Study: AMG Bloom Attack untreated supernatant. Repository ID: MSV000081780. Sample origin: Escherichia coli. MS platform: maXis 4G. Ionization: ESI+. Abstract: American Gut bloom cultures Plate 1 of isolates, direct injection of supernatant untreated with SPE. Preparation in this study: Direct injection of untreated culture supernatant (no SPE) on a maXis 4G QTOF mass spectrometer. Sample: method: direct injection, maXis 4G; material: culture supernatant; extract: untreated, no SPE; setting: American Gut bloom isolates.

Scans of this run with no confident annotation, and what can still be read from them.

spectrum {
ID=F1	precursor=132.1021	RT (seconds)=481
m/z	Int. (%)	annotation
86.0971	100	C5H12N+ loss of CH2O2
87.0952	6
97.0100	4
109.0185	18
121.9667	8
125.9765	5
132.1031	62	C6H14NO2+ (precursor)
}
[M+H]+ of C6H13NO2; a weak lead is Leucine, CC(C)CC(N)C(=O)O or something close to it. Class: Carboxylic acids and derivatives. This scan alone may not settle the call. Estimated probability 0.59.
Ranked candidates for C6H13NO2 [M+H]+: Leucine, CC(C)CC(N)C(=O)O 59%; Isoleucine, CCC(C)C(N)C(=O)O 5%; not listed 36%

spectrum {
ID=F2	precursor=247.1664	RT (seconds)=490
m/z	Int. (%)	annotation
107.0606	7	C6H7N2+ loss of C6H12N4
108.0445	5
124.0865	100	C6H10N3+ loss of C6H9N3
125.0840	10
126.0930	8
148.0907	7
163.0019	4
182.1001	4
189.1193	10
196.0295	4
}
Tentative composition C12H19N6+. This scan alone may not settle the call. Estimated probability 0.88.

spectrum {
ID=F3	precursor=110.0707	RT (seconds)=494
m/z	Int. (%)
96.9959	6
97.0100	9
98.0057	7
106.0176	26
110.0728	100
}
Likely formula C5H7N3 ([M+H]+, ion C5H8N3+).

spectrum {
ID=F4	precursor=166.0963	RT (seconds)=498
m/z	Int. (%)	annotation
84.0287	3
103.0497	3
107.0592	5
120.0807	26
124.0862	72	C6H10N3+ loss of C2H2O
125.0515	3
125.0836	9
148.0868	4	C8H10N3+ loss of H2O
151.0835	2
166.0961	100	C8H12N3O+ (precursor)
}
Likely formula C8H11N3O ([M+H]+, ion C8H12N3O+). Estimated probability 0.88.
Ranked candidates for C8H11N3O [M+H]+: N-(2,4-diaminophenyl)acetamide, CC(=O)Nc1ccc(N)cc1N 5%; CC(=O)Nc1nc(N)ccc1C (in silico) 3%; CC(=O)Nc1ccc(C)c(N)n1 (in silico) 3%; CC(=O)Nc1cc(C)cc(N)n1 (in silico) 3%; not listed 86%

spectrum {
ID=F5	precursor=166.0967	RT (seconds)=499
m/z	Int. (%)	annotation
83.0612	5	C4H7N2+ loss of C4H5NO
103.0561	6
120.0823	33
122.1008	3
124.0872	61	C6H10N3+ loss of C2H2O
125.0759	7
148.0880	3	C8H10N3+ loss of H2O
149.0618	5
150.0494	3
166.0967	100	C8H12N3O+ (precursor)
}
Likely formula C8H11N3O ([M+H]+, ion C8H12N3O+). This scan alone may not settle the call. Estimated probability 0.91.
Ranked candidates for C8H11N3O [M+H]+: N-(2,5-dimethylpyrimidin-4-yl)acetamide, CC(=O)Nc1nc(C)ncc1C (in silico) 7%; N-(4,6-dimethylpyrimidin-2-yl)acetamide, CC(=O)Nc1nc(C)cc(C)n1 3%; not listed 90%

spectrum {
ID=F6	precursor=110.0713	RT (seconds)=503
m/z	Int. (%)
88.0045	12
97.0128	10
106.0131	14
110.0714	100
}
Likely formula C5H7N3 ([M+H]+, ion C5H8N3+).

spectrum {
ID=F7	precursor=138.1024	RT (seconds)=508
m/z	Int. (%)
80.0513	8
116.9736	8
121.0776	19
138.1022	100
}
Tentative composition C7H12N3+. This scan alone may not settle the call.

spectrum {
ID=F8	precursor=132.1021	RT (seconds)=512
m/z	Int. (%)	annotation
86.0964	100	C5H12N+ loss of CH2O2
87.1030	4
88.0039	5
97.0111	3
106.0167	11
110.0206	5
132.1020	43	C6H14NO2+ (precursor)
}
Likely formula C6H13NO2 ([M+H]+, ion C6H14NO2+). Class: Carboxylic acids and derivatives. This scan alone may not settle the call. Estimated probability 0.93.
Ranked candidates for C6H13NO2 [M+H]+: Leucine, CC(C)CC(N)C(=O)O 47%; Isoleucine, CCC(C)C(N)C(=O)O 6%; not listed 47%

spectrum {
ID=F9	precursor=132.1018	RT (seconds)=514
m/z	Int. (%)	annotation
86.0727	7
86.0970	100	C5H12N+ loss of CH2O2
87.0974	4
90.0348	4
99.0112	9
100.0145	4
115.9641	7
118.0213	5
132.1035	29	C6H14NO2+ (precursor)
}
[M+H]+ of C6H13NO2; a weak lead is Leucine, CC(C)CC(N)C(=O)O or something close to it. Class: Carboxylic acids and derivatives. Estimated probability 0.51.
Ranked candidates for C6H13NO2 [M+H]+: Leucine, CC(C)CC(N)C(=O)O 51%; Isoleucine, CCC(C)C(N)C(=O)O 7%; not listed 42%

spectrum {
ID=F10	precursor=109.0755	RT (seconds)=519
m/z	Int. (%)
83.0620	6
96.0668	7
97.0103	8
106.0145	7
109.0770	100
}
Tentative composition C6H9N2+. This scan alone may not settle the call.

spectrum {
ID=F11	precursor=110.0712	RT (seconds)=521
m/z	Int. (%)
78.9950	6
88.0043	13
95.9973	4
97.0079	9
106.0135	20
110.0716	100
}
Tentative composition C5H8N3+.

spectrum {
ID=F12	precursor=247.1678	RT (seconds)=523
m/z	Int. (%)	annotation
80.9491	3
107.9669	5
124.0869	100	C6H10N3+ loss of C6H9N3
153.0666	3
165.1165	3
189.1120	4
206.1457	12
208.1232	3
225.9738	5
247.1657	12	C12H19N6+ (precursor)
}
Tentative composition C12H19N6+. This scan alone may not settle the call. Estimated probability 0.90.

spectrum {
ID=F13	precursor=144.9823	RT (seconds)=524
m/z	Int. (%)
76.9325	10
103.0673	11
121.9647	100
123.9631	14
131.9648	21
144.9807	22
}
Reads as inorganic or metal-containing ion. Estimated probability 0.80.

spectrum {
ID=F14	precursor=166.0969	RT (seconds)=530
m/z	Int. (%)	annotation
83.0601	7	C4H7N2+ loss of C4H5NO
84.0483	3
120.0807	11
121.0756	4	C7H9N2+ loss of CH3NO
124.0865	56	C6H10N3+ loss of C2H2O
125.0703	4	C6H9N2O+ loss of C2H3N
125.0938	5
136.0803	2
148.1111	3
166.0970	100	C8H12N3O+ (precursor)
}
Likely formula C8H11N3O ([M+H]+, ion C8H12N3O+). Estimated probability 0.83.

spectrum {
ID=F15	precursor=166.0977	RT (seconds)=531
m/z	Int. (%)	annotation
80.9493	3
83.0604	4	C4H7N2+ loss of C4H5NO
84.0387	4
107.0622	4
120.0811	26
124.0866	58	C6H10N3+ loss of C2H2O
125.0710	10	C6H9N2O+ loss of C2H3N
125.0864	8
148.0864	5	C8H10N3+ loss of H2O
166.0983	100	C8H12N3O+ (precursor)
}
Likely formula C8H11N3O ([M+H]+, ion C8H12N3O+). This scan alone may not settle the call. Estimated probability 0.81.

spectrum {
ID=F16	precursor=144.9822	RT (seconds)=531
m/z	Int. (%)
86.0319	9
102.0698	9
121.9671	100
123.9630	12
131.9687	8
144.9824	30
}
Tentative composition C2H7ClO3P+. Much of the strong signal is not assigned to this ion.

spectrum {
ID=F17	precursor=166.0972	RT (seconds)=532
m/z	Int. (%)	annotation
80.9484	6
84.0461	15
86.0385	3
107.0629	4
120.0811	32
123.0727	3
124.0868	85	C6H10N3+ loss of C2H2O
125.0665	5
125.0904	11
166.0981	100	C8H12N3O+ (precursor)
}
Likely formula C8H11N3O ([M+H]+, ion C8H12N3O+). This scan alone may not settle the call. Estimated probability 0.80.

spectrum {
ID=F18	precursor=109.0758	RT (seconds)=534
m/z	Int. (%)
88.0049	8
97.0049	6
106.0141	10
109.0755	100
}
Tentative composition C6H9N2+. This scan alone may not settle the call.

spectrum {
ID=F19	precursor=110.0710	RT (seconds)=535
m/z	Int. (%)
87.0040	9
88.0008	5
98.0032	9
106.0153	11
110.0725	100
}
Tentative composition C5H8N3+.

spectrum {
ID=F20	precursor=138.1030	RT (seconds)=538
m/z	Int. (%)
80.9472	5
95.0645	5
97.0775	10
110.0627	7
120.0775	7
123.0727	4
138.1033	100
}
Tentative composition C7H12N3+.

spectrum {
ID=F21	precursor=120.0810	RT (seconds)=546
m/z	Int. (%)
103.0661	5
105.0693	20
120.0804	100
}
Composition C8H10N+; not identified further. This scan alone may not settle the call.

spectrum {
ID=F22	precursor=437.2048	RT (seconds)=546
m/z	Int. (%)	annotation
80.9509	6
136.0762	41	C8H10NO+
203.1054	100	C11H13N3O+•
204.1005	6
207.1127	33	C11H15N2O2+
235.0797	6
245.1368	9
267.0873	7	C13H15O6+ loss of C7H14N4O
332.1631	7
355.1898	7
}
Likely formula C20H28N4O7 ([M+H]+, ion C20H29N4O7+). Estimated probability 0.86.
Ranked candidates for C20H28N4O7 [M+H]+: CC(N)C(=O)NC(Cc1ccc(O)cc1)C(=O)N1CCCC1C(=O)NC(CO)C(=O)O (in silico) 21%; not listed 79%

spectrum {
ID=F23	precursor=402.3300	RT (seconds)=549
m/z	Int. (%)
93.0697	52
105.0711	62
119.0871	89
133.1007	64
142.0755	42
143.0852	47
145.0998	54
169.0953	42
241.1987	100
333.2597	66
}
Small ions: 143.0852 C11H11+, 133.1007 C10H13+, 93.0697 C7H9+.

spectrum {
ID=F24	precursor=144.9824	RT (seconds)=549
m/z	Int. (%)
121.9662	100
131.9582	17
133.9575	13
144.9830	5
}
Tentative composition C5H2N2NaS+. This scan alone may not settle the call. Much of the strong signal is not assigned to this ion.

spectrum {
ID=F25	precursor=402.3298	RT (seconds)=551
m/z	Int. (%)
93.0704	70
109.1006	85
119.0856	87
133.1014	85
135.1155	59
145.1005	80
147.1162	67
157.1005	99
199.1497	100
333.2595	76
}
Small ions: 157.1005 C12H13+, 147.1162 C11H15+, 145.1005 C11H13+, 133.1014 C10H13+, 119.0856 C9H11+, 109.1006 C8H13+, 93.0704 C7H9+.

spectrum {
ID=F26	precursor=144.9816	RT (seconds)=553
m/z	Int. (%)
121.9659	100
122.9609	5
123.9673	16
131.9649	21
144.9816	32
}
Reads as inorganic or metal-containing ion. Estimated probability 0.80.

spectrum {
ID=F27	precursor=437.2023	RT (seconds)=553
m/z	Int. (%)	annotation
107.9621	8
136.0746	49	C6H8N4+•
185.0730	6
203.1030	100	C8H15N2O4+
204.1065	17
208.0373	9
210.0517	18	C8H8N3O4+
235.1045	8	C7H15N4O5+
367.1652	6
416.6665	7
}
Likely formula C20H28N4O7 ([M+H]+, ion C20H29N4O7+). This scan alone may not settle the call. Estimated probability 0.88.
Ranked candidates for C20H28N4O7 [M+H]+: CC(N)C(=O)NC(Cc1ccc(O)cc1)C(=O)N1CCCC1C(=O)NC(CO)C(=O)O (in silico) 17%; not listed 83%

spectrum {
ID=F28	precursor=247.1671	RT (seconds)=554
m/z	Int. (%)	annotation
104.0472	7
124.0645	9
124.0867	100	C6H10N3+ loss of C6H9N3
124.1685	15
125.0854	7
165.1090	12
175.0910	10
201.1223	9
205.0947	10
206.1401	9	C10H16N5+ loss of C2H3N
}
Tentative composition C12H19N6+. This scan alone may not settle the call. Estimated probability 0.90.

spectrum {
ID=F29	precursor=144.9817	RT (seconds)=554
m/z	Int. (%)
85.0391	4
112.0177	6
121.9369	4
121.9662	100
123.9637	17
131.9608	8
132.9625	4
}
Reads as inorganic or metal-containing ion. Estimated probability 0.80.

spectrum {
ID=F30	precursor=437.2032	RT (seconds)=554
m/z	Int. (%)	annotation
107.9710	3
136.0748	10
203.1042	100	C11H13N3O+•
207.1118	18	C11H15N2O2+
210.0546	7	C13H8NO2+
235.1102	4
437.2071	4	C20H29N4O7+ (precursor)
}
Likely formula C20H28N4O7 ([M+H]+, ion C20H29N4O7+). Estimated probability 0.90.
Ranked candidates for C20H28N4O7 [M+H]+: CC(N)C(=O)NC(Cc1ccc(O)cc1)C(=O)N1CCCC1C(=O)NC(CO)C(=O)O (in silico) 21%; not listed 79%

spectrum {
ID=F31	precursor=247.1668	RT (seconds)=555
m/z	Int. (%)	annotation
80.9477	33
124.0867	100	C6H10N3+ loss of C6H9N3
125.0887	11
148.0853	6
165.1133	7	C8H13N4+ loss of C4H6N2
189.1236	5
190.1080	8	C9H12N5+ loss of C3H7N
206.1306	6
229.1189	6
247.1660	11	C12H19N6+ (precursor)
}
Composition C12H19N6+; not identified further. This scan alone may not settle the call. Estimated probability 0.90.

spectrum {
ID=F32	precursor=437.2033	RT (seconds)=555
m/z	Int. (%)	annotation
80.9468	7
136.0797	25
137.0745	8
185.0891	8
203.1018	100	C8H15N2O4+
204.1051	11
207.1142	11	C11H15N2O2+
210.0481	21
268.0660	9
371.1501	7
}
Likely formula C20H28N4O7 ([M+H]+, ion C20H29N4O7+). This scan alone may not settle the call. Estimated probability 0.88.
Ranked candidates for C20H28N4O7 [M+H]+: CC(N)C(=O)NC(Cc1ccc(O)cc1)C(=O)N1CCCC1C(=O)NC(CO)C(=O)O (in silico) 17%; not listed 83%

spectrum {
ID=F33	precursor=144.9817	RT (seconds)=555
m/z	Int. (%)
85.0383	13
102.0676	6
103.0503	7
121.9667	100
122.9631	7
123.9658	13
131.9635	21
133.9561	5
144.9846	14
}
Reads as inorganic or metal-containing ion. Estimated probability 0.80.

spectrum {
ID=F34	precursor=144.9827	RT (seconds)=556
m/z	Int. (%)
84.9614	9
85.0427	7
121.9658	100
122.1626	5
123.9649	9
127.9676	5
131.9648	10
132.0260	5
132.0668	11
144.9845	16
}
Reads as inorganic or metal-containing ion. Estimated probability 0.80.
